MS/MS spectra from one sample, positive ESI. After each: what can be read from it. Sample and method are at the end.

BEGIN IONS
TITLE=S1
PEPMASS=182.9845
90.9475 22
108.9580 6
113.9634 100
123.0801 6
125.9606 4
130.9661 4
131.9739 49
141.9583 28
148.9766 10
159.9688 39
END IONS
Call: Likely inorganic or metal-containing ion. RT = 325 s

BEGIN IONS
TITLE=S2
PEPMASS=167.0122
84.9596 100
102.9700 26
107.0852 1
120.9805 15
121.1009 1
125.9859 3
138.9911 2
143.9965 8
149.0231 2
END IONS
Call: Likely inorganic or metal-containing ion. RT = 327 s

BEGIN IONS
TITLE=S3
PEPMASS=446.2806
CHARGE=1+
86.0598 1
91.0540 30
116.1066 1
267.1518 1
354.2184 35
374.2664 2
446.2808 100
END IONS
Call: Tentatively Strepthonium A, CC(C)(C)CC(C)(C)c1ccc(OCCOCC[N+](C)(C)Cc2ccccc2)c(Cl)c1 (C27H41ClNO2, [M]+). Class: Benzene and substituted derivatives. RT = 328 s.
Structure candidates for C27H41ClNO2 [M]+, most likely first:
Strepthonium A, CC(C)(C)CC(C)(C)c1ccc(OCCOCC[N+](C)(C)Cc2ccccc2)c(Cl)c1 (65%)
not listed (35%)
Fragment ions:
91.0540 = C7H7+
267.1518 = C16H24ClO+
354.2184 = C20H33ClNO2+ (C7H8 lost)
446.2808 = C27H41ClNO2+ (precursor)

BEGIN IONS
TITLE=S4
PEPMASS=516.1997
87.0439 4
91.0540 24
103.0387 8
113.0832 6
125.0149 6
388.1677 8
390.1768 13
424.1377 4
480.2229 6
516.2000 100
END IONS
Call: Precursor loses HCl to 480.2229. Low-mass fragments fit 103.0387 C4H7O3+, 91.0540 C7H7+, 87.0439 C4H7O2+. RT = 336 s

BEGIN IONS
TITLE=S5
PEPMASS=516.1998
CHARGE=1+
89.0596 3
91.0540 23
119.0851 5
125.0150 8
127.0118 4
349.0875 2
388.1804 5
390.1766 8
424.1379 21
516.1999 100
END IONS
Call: Low-mass fragments fit 119.0851 C9H11+, 91.0540 C7H7+, 89.0596 C4H9O2+. RT = 343 s

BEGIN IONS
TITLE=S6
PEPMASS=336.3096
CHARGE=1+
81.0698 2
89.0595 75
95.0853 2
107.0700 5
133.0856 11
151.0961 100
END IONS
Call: Likely Triethylene Glycol Monododecyl Ether, CCCCCCCCCCCCOCCOCCOCCO or a close isomer (C18H38O4, [M+NH4]+). Class: Organooxygen compounds. RT = 344 s.
Structure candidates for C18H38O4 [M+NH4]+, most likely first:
Triethylene Glycol Monododecyl Ether, CCCCCCCCCCCCOCCOCCOCCO (77%)
2-[2-(2-dodecan-2-yloxyethoxy)ethoxy]ethanol, CCCCCCCCCCC(C)OCCOCCOCCO (5%)
2-[2-(2-dodecan-3-yloxyethoxy)ethoxy]ethanol, CCCCCCCCCC(CC)OCCOCCOCCO (4%)
not listed (14%)
Fragment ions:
107.0700 = C4H11O3+
151.0961 = C6H15O4+

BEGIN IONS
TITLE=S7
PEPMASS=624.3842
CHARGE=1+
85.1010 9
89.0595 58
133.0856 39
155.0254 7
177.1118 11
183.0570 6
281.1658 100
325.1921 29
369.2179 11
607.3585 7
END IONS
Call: Ranked ion formulas (unconfirmed): C30H59NO10P+, score 0.77. Under C30H59NO10P+: fragments: 607.3585 C30H56O10P+, 325.1921 C18H30O3P+, 177.1118 C8H17O4+, 133.0856 C6H13O3+, 89.0595 C4H9O2+, 85.1010 C6H13+. RT = 345 s

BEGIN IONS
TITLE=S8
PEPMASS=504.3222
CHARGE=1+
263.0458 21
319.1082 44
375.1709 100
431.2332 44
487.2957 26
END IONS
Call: Tentatively CC(C)(C)c1cc2c(c(C(C)(C)C)c1)OP(=O)(O)Oc1c(cc(C(C)(C)C)cc1C(C)(C)C)C2 (C29H43O4P, [M+NH4]+). RT = 355 s.
Structure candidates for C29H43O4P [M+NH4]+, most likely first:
CC(C)(C)c1cc2c(c(C(C)(C)C)c1)OP(=O)(O)Oc1c(cc(C(C)(C)C)cc1C(C)(C)C)C2 (63%)
not listed (37%)
Fragment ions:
263.0458 = C13H12O4P+
319.1082 = C17H20O4P+
375.1709 = C21H28O4P+
431.2332 = C25H36O4P+ (C4H11N lost)
487.2957 = C29H44O4P+ (NH3 lost)

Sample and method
Organism or sample type: Homo sapiens
MS platform: Q Exactive
Study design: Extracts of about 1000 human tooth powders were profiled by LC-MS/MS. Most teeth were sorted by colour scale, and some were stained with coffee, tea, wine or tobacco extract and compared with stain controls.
Clinical group: no disease reported
Extract: methanol-water (1:1)
Method: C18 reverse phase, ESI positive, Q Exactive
Material: tooth powder
Study: phase2 1000 teeth
